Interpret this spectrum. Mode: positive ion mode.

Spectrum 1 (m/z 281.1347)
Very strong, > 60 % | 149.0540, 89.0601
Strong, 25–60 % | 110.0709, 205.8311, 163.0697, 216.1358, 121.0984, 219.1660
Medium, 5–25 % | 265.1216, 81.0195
Unknown. RT = 858 s

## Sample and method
Organism or sample type: Homo sapiens
Instrument: 6540 Q-TOF LC/MS
Study design: Human MAIT cells from healthy donors were stimulated for 16 h with cytokines (IL-12/IL-18), anti-CD3/CD28 antibodies or both, and compared with unstimulated cells. The study asks how TCR-dependent and TCR-independent stimulation change the intracellular metabolome.
Preparation in this study: Intracellular metabolites extracted with cold acetonitrile/water and methanol:ACN:water; HSS T3 C18 reversed-phase UPLC, Agilent 6540 Q-TOF, positive mode, data-dependent MS/MS.
Sample metadata: material: MAIT cells (CD161+ TCR Va7.2+), intracellular extract; time: 16 h; treatment: IL-12/IL-18 cytokines
Data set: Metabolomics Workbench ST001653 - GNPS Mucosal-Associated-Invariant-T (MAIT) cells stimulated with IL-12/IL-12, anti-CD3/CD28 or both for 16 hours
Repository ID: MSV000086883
